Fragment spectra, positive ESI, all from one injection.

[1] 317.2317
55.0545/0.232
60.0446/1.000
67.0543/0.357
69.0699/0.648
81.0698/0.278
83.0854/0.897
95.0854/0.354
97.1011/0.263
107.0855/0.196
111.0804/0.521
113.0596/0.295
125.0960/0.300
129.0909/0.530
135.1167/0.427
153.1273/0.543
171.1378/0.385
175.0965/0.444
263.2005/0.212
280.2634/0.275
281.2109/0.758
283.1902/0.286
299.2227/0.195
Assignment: C17H33O5+; most likely C17H32O5 as [M+H]+. No structure assigned. RT 5.4 min.
Assigned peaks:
m/z 55.0545 C4H7+
m/z 67.0543 C5H7+
m/z 69.0699 C5H9+
m/z 81.0698 C6H9+
m/z 83.0854 C6H11+
m/z 95.0854 C7H11+
m/z 97.1011 C7H13+
m/z 107.0855 C8H11+
m/z 111.0804 C7H11O+
m/z 113.0596 C6H9O2+
m/z 125.0960 C8H13O+
m/z 129.0909 C7H13O2+
m/z 135.1167 C10H15+
m/z 153.1273 C10H17O+
m/z 171.1378 C10H19O2+
m/z 175.0965 C8H15O4+
m/z 263.2005 C17H27O2+
m/z 281.2109 C17H29O3+
m/z 283.1902 C16H27O4+
m/z 299.2227 C17H31O4+

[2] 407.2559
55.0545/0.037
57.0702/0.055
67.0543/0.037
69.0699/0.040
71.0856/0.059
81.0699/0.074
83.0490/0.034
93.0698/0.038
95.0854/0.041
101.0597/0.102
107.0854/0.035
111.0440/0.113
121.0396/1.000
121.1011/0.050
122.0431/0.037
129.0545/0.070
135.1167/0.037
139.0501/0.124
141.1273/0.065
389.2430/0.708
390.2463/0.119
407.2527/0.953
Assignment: C22H35N2O5+; most likely C22H34N2O5 as [M+H]+. No structure assigned. RT 5.4 min.
Assigned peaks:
m/z 57.0702 C4H9+
m/z 71.0856 C5H11+
m/z 81.0699 C6H9+
m/z 95.0854 C7H11+
m/z 101.0597 C5H9O2+
m/z 111.0440 C6H7O2+
m/z 121.0396 C6H5N2O+
m/z 121.1011 C9H13+
m/z 129.0545 C6H9O3+
m/z 139.0501 C6H7N2O2+
m/z 141.1273 C9H17O+
m/z 389.2430 C22H33N2O4+
m/z 407.2527 precursor
Structure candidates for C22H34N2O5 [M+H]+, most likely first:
O=C(O)CCCCCCCCCCCCCCC(=O)Nc1ncccc1C(=O)O (in silico): 0.18
none of these: 0.82

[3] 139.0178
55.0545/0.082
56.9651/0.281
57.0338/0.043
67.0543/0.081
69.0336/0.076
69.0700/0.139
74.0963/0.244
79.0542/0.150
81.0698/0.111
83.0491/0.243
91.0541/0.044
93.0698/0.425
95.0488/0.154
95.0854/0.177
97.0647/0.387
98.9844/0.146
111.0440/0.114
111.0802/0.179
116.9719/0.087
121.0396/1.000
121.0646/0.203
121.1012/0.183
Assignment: Low-mass fragments fit 55.0545 C4H7+. No confident formula. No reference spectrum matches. RT 5.4 min.

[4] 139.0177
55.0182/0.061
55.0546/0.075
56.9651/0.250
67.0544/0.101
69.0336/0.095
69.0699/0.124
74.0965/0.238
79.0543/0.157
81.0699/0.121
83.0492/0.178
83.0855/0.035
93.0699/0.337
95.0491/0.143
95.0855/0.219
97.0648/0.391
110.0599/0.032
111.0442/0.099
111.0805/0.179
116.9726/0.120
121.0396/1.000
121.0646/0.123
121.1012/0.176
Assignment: Low-mass fragments fit 55.0546 C4H7+. No confident formula. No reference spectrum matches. RT 5.6 min.

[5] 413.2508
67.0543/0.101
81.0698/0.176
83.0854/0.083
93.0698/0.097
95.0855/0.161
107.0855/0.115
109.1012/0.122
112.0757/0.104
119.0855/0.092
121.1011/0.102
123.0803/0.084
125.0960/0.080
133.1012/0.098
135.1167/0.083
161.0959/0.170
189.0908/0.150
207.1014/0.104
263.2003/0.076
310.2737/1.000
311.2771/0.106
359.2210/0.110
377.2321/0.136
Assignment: Low-mass fragments fit 135.1167 C10H15+, 133.1012 C10H13+, 125.0960 C8H13O+, 123.0803 C8H11O+, 121.1011 C9H13+, 119.0855 C9H11+, 112.0757 C6H10NO+, 109.1012 C8H13+, 107.0855 C8H11+, 95.0855 C7H11+, 93.0698 C7H9+, 83.0854 C6H11+, 81.0698 C6H9+, 67.0543 C5H7+. No confident formula. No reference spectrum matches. RT 5.6 min.

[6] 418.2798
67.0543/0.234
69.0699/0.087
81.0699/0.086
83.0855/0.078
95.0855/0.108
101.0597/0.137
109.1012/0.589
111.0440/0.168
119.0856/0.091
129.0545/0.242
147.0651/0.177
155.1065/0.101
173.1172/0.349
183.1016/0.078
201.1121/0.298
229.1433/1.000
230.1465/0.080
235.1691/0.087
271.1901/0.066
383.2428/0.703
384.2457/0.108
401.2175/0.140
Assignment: Best ion formula, uncertain: C21H40NO7+. RT 5.6 min.
Assigned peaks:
m/z 67.0543 C5H7+
m/z 69.0699 C5H9+
m/z 81.0699 C6H9+
m/z 83.0855 C6H11+
m/z 95.0855 C7H11+
m/z 101.0597 C5H9O2+
m/z 109.1012 C8H13+
m/z 111.0440 C6H7O2+
m/z 119.0856 C9H11+
m/z 129.0545 C6H9O3+
m/z 147.0651 C6H11O4+
m/z 155.1065 C9H15O2+
m/z 173.1172 C9H17O3+
m/z 183.1016 C10H15O3+
m/z 201.1121 C10H17O4+
m/z 229.1433 C12H21O4+
m/z 271.1901 C15H27O4+
m/z 383.2428 C21H35O6+

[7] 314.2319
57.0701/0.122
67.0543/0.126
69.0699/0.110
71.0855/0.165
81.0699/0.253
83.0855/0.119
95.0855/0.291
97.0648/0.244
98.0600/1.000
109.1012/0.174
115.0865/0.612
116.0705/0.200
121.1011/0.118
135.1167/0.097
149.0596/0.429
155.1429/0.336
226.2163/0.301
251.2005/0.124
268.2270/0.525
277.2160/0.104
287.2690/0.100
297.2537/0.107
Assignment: Best ion formula, uncertain: C17H32NO4+. RT 5.6 min.
Assigned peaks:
m/z 57.0701 C4H9+
m/z 67.0543 C5H7+
m/z 69.0699 C5H9+
m/z 71.0855 C5H11+
m/z 81.0699 C6H9+
m/z 83.0855 C6H11+
m/z 95.0855 C7H11+
m/z 97.0648 C6H9O+
m/z 98.0600 C5H8NO+
m/z 109.1012 C8H13+
m/z 116.0705 C5H10NO2+
m/z 121.1011 C9H13+
m/z 135.1167 C10H15+
m/z 149.0596 C9H9O2+
m/z 155.1429 C10H19O+
m/z 226.2163 C14H28NO+
m/z 251.2005 C16H27O2+
m/z 268.2270 C16H30NO2+

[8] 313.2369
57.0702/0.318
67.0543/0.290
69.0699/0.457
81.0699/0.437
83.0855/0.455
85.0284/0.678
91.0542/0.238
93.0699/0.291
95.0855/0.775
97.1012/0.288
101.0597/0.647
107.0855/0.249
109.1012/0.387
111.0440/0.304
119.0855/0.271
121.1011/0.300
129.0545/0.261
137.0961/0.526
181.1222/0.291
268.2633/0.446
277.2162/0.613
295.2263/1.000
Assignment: Losses from the precursor: H2O to 295.2263, 2 H2O to 277.2162. Low-mass fragments fit 137.0961 C9H13O+, 129.0545 C6H9O3+, 121.1011 C9H13+, 111.0440 C6H7O2+, 109.1012 C8H13+, 107.0855 C8H11+, 101.0597 C5H9O2+, 97.1012 C7H13+, 95.0855 C7H11+, 93.0699 C7H9+, 91.0542 C7H7+, 85.0284 C4H5O2+, 83.0855 C6H11+, 81.0699 C6H9+, 69.0699 C5H9+, 67.0543 C5H7+, 57.0702 C4H9+. Commonly read as 91.0542 (benzyl or tropylium), though other structures fit. No confident formula. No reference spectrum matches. RT 5.8 min.

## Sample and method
Source given for the study: built environment
Acquired on: Q Exactive
Sample: method: C18 positive ESI Q Exactive Plus; setting: office building; extract: 50% ethanol; surface location: stair_handrail; material: metal surface swab
Title: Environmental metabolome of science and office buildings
Keywords: built environment
